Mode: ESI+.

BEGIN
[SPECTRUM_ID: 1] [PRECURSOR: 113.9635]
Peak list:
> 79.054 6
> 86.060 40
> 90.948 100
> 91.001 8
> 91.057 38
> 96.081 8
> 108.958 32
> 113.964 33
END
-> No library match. Formula: undetermined. Observed at 4.6 min.

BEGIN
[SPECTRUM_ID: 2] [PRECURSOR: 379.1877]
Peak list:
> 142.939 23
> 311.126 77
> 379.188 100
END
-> Ion formula probably C22H28NaO4+. This scan alone may not settle the call. Estimated probability 0.70. Observed at 4.6 min.

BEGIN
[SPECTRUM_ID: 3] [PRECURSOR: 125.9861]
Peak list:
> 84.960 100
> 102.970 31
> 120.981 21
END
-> Reads as calcium adduct ion (CaC3H4NO2+). Estimated probability 0.65. Observed at 4.8 min.

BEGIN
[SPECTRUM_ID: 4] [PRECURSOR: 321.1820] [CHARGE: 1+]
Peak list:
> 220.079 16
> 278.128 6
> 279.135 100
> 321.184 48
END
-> Likely formula C18H20N6 ([M+H]+, ion C18H21N6+). This scan alone may not settle the call. Estimated probability 0.71. Observed at 4.9 min.

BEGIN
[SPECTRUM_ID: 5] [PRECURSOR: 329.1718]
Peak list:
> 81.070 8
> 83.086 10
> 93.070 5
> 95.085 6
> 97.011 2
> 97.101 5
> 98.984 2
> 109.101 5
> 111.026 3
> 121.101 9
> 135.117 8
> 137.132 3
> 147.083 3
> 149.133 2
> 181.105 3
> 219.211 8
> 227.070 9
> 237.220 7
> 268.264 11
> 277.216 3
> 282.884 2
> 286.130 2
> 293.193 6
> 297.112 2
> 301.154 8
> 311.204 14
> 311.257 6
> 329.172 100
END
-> Main product ions: 135.117 C10H15+, 121.101 C9H13+, 109.101 C8H13+, 95.085 C7H11+, 83.086 C6H11+, 81.070 C6H9+. Ion formula probably C18H26NaO4+. Observed at 4.6 min.

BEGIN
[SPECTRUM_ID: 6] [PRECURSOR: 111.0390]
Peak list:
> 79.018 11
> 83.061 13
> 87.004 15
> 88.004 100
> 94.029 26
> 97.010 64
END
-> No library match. Formula: undetermined. Observed at 4.9 min.

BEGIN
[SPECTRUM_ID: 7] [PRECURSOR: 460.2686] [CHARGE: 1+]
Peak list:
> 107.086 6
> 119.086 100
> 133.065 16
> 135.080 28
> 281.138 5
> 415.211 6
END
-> [M+Na]+ of C25H35N5O2; best candidate, uncertain: N=C(N)c1ccc(OCCCC2CCN(CCCOc3ccc(C(=N)N)cc3)CC2)cc1. This scan alone may not settle the call. Estimated probability 0.57. Observed at 4.7 min.
Chance of each structure for C25H35N5O2 [M+Na]+: 57% N=C(N)c1ccc(OCCCC2CCN(CCCOc3ccc(C(=N)N)cc3)CC2)cc1; 43% something else

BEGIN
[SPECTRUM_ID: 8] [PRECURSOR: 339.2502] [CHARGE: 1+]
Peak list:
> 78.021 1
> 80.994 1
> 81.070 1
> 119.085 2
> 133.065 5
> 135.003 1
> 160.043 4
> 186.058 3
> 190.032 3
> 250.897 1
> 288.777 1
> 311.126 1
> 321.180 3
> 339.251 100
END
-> The ion is C18H36NaO4+. This ion alone may not settle the call. Observed at 4.8 min.

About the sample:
Source: Homo sapiens
MS platform: Q Exactive
Method: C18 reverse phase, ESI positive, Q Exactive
Clinical group: no disease reported
Extract: methanol-water (1:1)
Material: tooth powder
Study: phase2 1000 teeth
Repository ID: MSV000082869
